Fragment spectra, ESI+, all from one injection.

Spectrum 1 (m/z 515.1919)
144.990  28 / 151.079  36 / 159.114  26 / 161.095  31 / 163.040  54 / 163.112  53 C11H15O+ / 165.092  333 / 167.107  31 / 168.108  27 / 177.124  53 C10H18NaO+ / 187.110  54 C11H16NaO+ / 189.124  66 C11H18NaO+ / 205.121  81 C13H17O2+ / 207.137  138 C13H19O2+ / 209.156  27 / 223.071  29 / 225.150  44 / 231.137  51 C15H19O2+ / 307.048  112 C11H15O8S+ / 307.133  75 C15H24NaO3S+ / 308.051  31 / 353.139  999 C16H26NaO5S+ / 354.139  197 / 355.138  55 C17H23O8+ / 445.140  82 / 515.193  976 C22H36NaO10S+ precursor
Assignment: Tentative composition C22H36NaO10S+. tR 3.3 min.

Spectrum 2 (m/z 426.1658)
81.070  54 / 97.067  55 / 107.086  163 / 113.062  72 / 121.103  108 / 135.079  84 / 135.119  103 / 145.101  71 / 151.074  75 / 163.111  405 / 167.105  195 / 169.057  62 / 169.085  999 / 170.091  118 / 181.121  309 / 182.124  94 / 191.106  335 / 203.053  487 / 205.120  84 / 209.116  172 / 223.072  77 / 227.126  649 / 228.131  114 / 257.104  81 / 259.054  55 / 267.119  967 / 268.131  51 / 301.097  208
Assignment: Small ions: 163.111 C11H15O+, 145.101 C11H13+, 107.086 C8H11+, 81.070 C6H9+. tR 3.4 min.

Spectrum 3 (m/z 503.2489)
85.028  19 / 107.085  51 C8H11+ / 109.065  35 / 109.101  18 / 121.101  56 C9H13+ / 127.039  26 / 133.101  834 C10H13+ / 134.104  95 / 135.080  135 C9H11O+ / 135.116  20 / 137.096  604 C9H13O+ / 138.099  67 / 145.049  49 C6H9O4+ / 147.117  20 / 149.096  34 / 149.132  210 C11H17+ / 150.135  25 / 151.112  85 C10H15O+ / 163.147  43 C12H19+ / 165.127  146 C11H17O+ / 166.131  19 / 173.132  74 C13H17+ / 191.143  623 C13H19O+ / 192.146  89 / 193.156  26 / 209.153  999 C13H21O2+ / 210.157  153 / 211.162  17
Assignment: [M+H]+ of C24H38O11; a weak lead is CC1=C(C=CC(C)OC2OC(COC3OCC(O)C(O)C3O)C(O)C(O)C2O)C(C)(C)CC(=O)C1 or something close to it. Class: Fatty Acyls. tR 3.4 min.
Chance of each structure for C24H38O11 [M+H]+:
  CC1=C(C=CC(C)OC2OC(COC3OCC(O)C(O)C3O)C(O)C(O)C2O)C(C)(C)CC(=O)C1, p=0.25
  CC1=CC(=O)CC(C)(C)C1C=CC(C)OC1OC(COC2OC(CO)C(O)C2O)C(O)C(O)C1O, p=0.07
  CC1=C(C=CC(C)OC2OC(CO)C(O)C(O)C2OC2OCC(O)(CO)C2O)C(C)(C)CC(=O)C1, p=0.05
  3-Oxo-alpha-ionol 9-[apiosyl-(1->6)-glucoside], CC1=CC(=O)CC(C)(C)C1C=CC(C)OC1OC(COC2OCC(O)(CO)C2O)C(O)C(O)C1O, p=0.03
  other, p=0.60

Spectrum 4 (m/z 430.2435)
81.070  37 / 84.082  38 / 99.043  24 / 102.090  56 C5H12NO+ / 115.038  119 C5H7O3+ (piece *C(=O)CCC(=O)OC) / 123.044  16 / 123.116  182 C9H15+ / 124.122  21 / 128.107  17 / 151.039  14 / 157.093  18 / 159.065  323 C7H11O4+ (piece *CCOC(=O)CCC(=O)OC) / 159.115  14 / 160.070  29 / 165.088  15 / 175.111  14 / 176.092  43 C7H14NO4+ / 177.058  15 / 193.063  18 / 202.109  15 / 203.051  17 / 216.123  999 C10H18NO4+ / 217.124  100 / 242.138  71 C12H20NO4+ / 267.117  29 / 298.206  21 / 303.052  43 / 430.244  123 C21H36NO8+ precursor
Assignment: [M+H]+ of C21H35NO8, probably COC(=O)CCC(=O)OCCN1C(C)(C)CC(OC(=O)CCC(=O)OC)CC1(C)C. Class: Carboxylic acids and derivatives. tR 3.4 min.
Chance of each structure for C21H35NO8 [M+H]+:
  COC(=O)CCC(=O)OCCN1C(C)(C)CC(OC(=O)CCC(=O)OC)CC1(C)C, p=0.78
  other, p=0.22

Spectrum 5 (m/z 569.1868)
73.030  28 / 85.029  28 / 97.028  56 C5H5O2+ / 107.049  871 C7H7O+ / 108.052  69 / 115.039  52 C5H7O3+ / 127.039  45 C6H7O3+ / 133.049  28 / 145.049  32 / 149.060  88 C9H9O2+ / 151.038  11 / 169.049  378 C8H9O4+ / 170.052  31 / 173.059  12 / 181.049  13 / 193.050  18 / 211.060  28 / 235.060  19 / 275.091  999 C15H15O5+ / 276.095  168 / 277.097  21 / 287.091  21 / 299.091  20 / 317.102  47 C17H17O6+ / 341.103  35 / 353.102  34 / 365.101  11
Assignment: Likely formula C26H32O14 ([M+H]+, ion C26H33O14+). Class: Flavonoids. tR 3.5 min.
Chance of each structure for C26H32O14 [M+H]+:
  O=C(CCc1ccc(O)cc1)c1c(O)cc(O)cc1OC1OC(COC2OCC(O)C(O)C2O)C(O)C(O)C1O, p=0.30
  Phloretin xylosyl-galactoside, O=C(CCc1ccc(O)cc1)c1c(O)cc(O)cc1OC1OC(CO)C(O)C(O)C1OC1OC(CO)C(O)C1O, p=0.04
  other, p=0.66

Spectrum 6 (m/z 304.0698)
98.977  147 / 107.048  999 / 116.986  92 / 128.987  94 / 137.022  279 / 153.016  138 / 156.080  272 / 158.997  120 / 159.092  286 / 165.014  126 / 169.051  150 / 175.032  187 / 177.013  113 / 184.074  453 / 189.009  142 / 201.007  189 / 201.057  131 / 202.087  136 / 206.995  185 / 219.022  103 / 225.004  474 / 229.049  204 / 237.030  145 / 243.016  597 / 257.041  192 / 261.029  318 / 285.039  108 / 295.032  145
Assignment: Reads as calcium adduct ion (CaC10H18NO7+). tR 3.5 min.

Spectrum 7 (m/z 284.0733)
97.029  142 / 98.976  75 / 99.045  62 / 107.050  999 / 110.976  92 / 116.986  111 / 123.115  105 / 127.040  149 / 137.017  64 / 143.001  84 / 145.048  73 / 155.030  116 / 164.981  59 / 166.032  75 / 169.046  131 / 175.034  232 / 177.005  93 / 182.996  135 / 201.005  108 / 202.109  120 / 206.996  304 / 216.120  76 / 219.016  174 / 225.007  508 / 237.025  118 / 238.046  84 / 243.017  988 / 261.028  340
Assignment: Reads as metal adduct ion. tR 3.6 min.

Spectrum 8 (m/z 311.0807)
92.050  221 C6H6N+ (piece *c1ccc(N)cc1) / 93.055  20 / 108.044  363 C6H6NO+ / 109.047  23 / 110.060  31 / 120.055  15 / 125.058  29 / 126.065  11 / 127.050  37 / 141.053  38 / 154.061  114 C6H8N3O2+ (piece *Nc1cc(OC)nc(OC)n1) / 155.068  84 / 156.011  412 C6H6NO2S+ (piece *S(=O)(=O)c1ccc(N)cc1) / 156.076  999 C6H10N3O2+ (piece *Nc1cc(OC)nc(OC)n1) / 157.014  27 / 157.079  68 / 158.008  16 / 173.058  81 / 218.022  77 C6H8N3O4S+ (piece *S(=O)(=O)Nc1cc(OC)nc(OC)n1) / 230.080  45 / 236.033  12 / 245.102  109 C12H13N4O2+ loss of H2O2S / 246.106  13 / 311.081  172 C12H15N4O4S+ precursor
Assignment: [M+H]+ of C12H14N4O4S, probably Sulfadimethoxine, COc1cc(NS(=O)(=O)c2ccc(N)cc2)nc(OC)n1. Class: Benzene and substituted derivatives. tR 3.9 min.
Chance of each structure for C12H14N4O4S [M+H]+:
  Sulfadimethoxine, COc1cc(NS(=O)(=O)c2ccc(N)cc2)nc(OC)n1, p=0.79
  sulphamoprine, COc1cc(OC)nc(NS(=O)(=O)c2ccc(N)cc2)n1, p=0.09
  Sulfadoxine, COc1ncnc(NS(=O)(=O)c2ccc(N)cc2)c1OC, p=0.05
  other, p=0.07

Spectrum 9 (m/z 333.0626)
81.069  39 C6H9+ / 131.001  35 / 145.050  43 C7H5N4+ / 149.012  103 / 149.059  31 C9H9O2+ / 167.021  63 / 202.109  56 / 253.127  38 / 333.063  999 C12H14N4NaO4S+ precursor
Assignment: [M+Na]+ of C12H14N4O4S, probably Sulfadimethoxine, COc1cc(NS(=O)(=O)c2ccc(N)cc2)nc(OC)n1. Class: Benzene and substituted derivatives. Another ion of the same compound would help confirm this. tR 3.9 min.

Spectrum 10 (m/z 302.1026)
127.036  216 / 137.024  478 C7H5O3+ / 149.010  196 / 153.018  999 C7H5O4+ / 164.041  226 / 167.023  292 / 201.055  470 C12H9O3+ / 229.048  656 C13H9O4+ loss of C3H7NO / 247.060  272 C13H11O5+ loss of C3H5N / 256.094  201 / 257.044  308 C14H9O5+ loss of C2H7N / 285.040  208
Assignment: Tentative composition C16H16NO5+. A better scan would help confirm this. tR 4.1 min.

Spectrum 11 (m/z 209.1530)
69.036  94 / 89.039  225 C7H5+ / 91.054  175 C7H7+ / 95.086  102 C7H11+ / 105.070  217 C8H9+ / 107.049  112 C7H7O+ / 107.086  226 C8H11+ / 109.064  139 C7H9O+ / 117.034  354 / 119.086  98 C9H11+ loss of C4H10O2 / 121.102  148 C9H13+ loss of C4H8O2 / 125.095  177 C8H13O+ loss of C5H8O / 131.085  130 C10H11+ loss of C3H10O2 / 133.102  162 / 135.044  746 / 135.080  267 C9H11O+ loss of C4H10O / 143.085  137 C11H11+ loss of C2H10O2 / 145.028  298 / 149.096  194 C10H13O+ loss of C3H8O / 149.132  105 C11H17+ loss of C2H4O2 / 150.104  93 / 158.109  125 C12H14+• / 161.096  224 C11H13O+ loss of C2H8O / 163.038  999 / 165.126  141 C11H17O+ loss of C2H4O / 173.131  167 / 191.143  583 C13H19O+ loss of H2O / 209.154  97 C13H21O2+ precursor
Assignment: Likely formula C13H20O2 ([M+H]+, ion C13H21O2+). tR 4.1 min.

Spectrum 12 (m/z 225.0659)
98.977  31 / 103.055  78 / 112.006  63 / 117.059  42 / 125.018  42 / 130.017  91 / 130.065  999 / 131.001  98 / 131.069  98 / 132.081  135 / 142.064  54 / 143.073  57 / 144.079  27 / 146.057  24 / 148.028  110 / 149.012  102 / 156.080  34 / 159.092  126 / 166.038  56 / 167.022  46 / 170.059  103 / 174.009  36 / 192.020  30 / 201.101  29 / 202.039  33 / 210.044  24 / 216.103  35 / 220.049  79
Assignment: Ranked ion formulas (unconfirmed): C13H9N2O2+, score 0.68. Under C13H9N2O2+: fragment formulas: 170.059 C11H8NO+, 142.064 C10H8N+. tR 4.1 min.

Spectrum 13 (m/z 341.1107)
130.064  136 C9H8N+ / 131.000  66 / 149.013  71 / 201.103  65 / 202.108  65 / 249.026  52 / 251.078  234 C13H12N2NaO2+ loss of C3H6O3 / 255.070  50 / 255.111  999 / 256.109  67 / 261.059  57 / 279.109  117 C15H16N2NaO2+ loss of CH2O3 / 285.055  66 / 286.059  47 / 297.121  216 C15H18N2NaO3+ loss of CO2 / 298.118  58 / 303.061  92
Assignment: Likely formula C16H18N2O5 ([M+Na]+, ion C16H18N2NaO5+). Class: Carboxylic acids and derivatives. tR 4.2 min.
Chance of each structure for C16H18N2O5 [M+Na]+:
  CCOC(=O)C(Cc1c[nH]c2ccccc12)NC(=O)CC(=O)O (in silico), p=0.22
  other, p=0.78

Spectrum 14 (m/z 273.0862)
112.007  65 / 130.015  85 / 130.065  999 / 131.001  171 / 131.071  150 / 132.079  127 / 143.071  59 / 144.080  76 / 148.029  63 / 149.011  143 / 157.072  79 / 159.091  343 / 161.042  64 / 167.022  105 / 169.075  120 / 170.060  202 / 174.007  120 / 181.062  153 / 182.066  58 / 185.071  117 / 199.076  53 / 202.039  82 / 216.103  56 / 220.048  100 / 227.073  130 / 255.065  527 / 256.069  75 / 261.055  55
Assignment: Small ions: 159.091 C10H11N2+, 144.080 C10H10N+, 130.065 C9H8N+. Often a marker: 159.091 (tryptophan immonium), 130.065 (indole methylene); isomers are possible. tR 4.2 min.

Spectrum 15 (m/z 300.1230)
98.974  38 / 109.102  41 C8H13+ / 118.064  74 / 130.064  45 C9H8N+ / 131.000  48 / 131.073  118 C9H9N+• / 137.021  46 / 144.081  184 / 145.089  43 / 146.096  389 C10H12N+ / 147.101  83 / 153.016  110 / 160.072  42 / 165.014  45 / 172.076  81 C11H10NO+ / 190.086  999 C11H12NO2+ / 191.089  65 / 240.066  39 / 257.046  48
Assignment: Likely formula C17H17NO4 ([M+H]+, ion C17H18NO4+). tR 4.2 min.

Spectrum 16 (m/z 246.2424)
70.064  32 / 88.076  154 C4H10NO+ / 102.092  49 / 106.086  115 C4H12NO2+ / 131.003  71 / 149.011  43 / 156.982  28 / 202.214  36 / 228.232  200 C14H30NO+ loss of H2O / 229.238  30 / 246.242  999 C14H32NO2+ precursor
Assignment: The ion is C14H32NO2+. A better scan would help confirm this. tR 4.5 min.
Chance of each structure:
  Myristic acid, CCCCCCCCCCCCCC(=O)O as [M+NH4]+, p=0.30
  2-[decyl(2-hydroxyethyl)amino]ethanol, CCCCCCCCCCN(CCO)CCO as [M+H]+, p=0.26
  other, p=0.44

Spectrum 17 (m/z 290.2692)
74.061  31 / 88.075  144 C4H10NO+ / 118.086  86 C5H12NO2+ / 122.082  45 C4H12NO3+ / 131.001  40 / 133.065  35 / 149.010  50 / 167.023  38 / 177.005  32 / 179.020  27 / 200.045  33 / 225.043  36 / 242.247  999 C15H32NO+ loss of CH4O2 / 243.054  36 / 243.250  107 / 272.259  42 C16H34NO2+ loss of H2O / 290.268  365 C16H36NO3+ precursor
Assignment: Likely formula C16H35NO3 ([M+H]+, ion C16H36NO3+). Class: Organonitrogen compounds. tR 5.3 min.
Chance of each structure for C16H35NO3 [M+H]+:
  N,N-bis(2-hydroxyethyl)dodecan-1-amine oxide, CCCCCCCCCCCC[N+]([O-])(CCO)CCO, p=0.46
  other, p=0.54

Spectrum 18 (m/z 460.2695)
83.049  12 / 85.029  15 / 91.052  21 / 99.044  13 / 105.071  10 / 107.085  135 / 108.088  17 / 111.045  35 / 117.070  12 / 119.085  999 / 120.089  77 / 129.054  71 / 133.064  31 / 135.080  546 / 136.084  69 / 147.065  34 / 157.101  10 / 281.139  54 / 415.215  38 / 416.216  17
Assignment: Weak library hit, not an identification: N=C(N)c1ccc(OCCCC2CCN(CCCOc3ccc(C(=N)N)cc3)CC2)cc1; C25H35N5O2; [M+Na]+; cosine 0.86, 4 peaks. Small ions: 119.085 C9H11+, 107.085 C8H11+. tR 5.8 min.

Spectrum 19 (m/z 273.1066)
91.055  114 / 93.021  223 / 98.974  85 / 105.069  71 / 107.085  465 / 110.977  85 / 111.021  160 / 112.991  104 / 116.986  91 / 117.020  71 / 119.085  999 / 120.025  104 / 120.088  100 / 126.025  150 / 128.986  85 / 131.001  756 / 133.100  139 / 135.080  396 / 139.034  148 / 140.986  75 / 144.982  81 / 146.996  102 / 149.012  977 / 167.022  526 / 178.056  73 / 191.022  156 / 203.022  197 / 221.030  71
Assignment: Small ions: 119.085 C9H11+, 107.085 C8H11+, 91.055 C7H7+. tR 5.8 min.

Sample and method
Source given for the study: food metagenome
Acquired on: maXis
Extract: methanol
Strain: apple variety Ribston Pippen
Method: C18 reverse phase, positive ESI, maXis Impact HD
Latitude and longitude as deposited: 33.07 N, 116.59 W
Time: day 8 of fermentation
Material: supernatant from fermenting juice
Title: GFOP - Food - Plate1-26;28
Tags: Food, Global FoodOmics, GFOP, Beverage
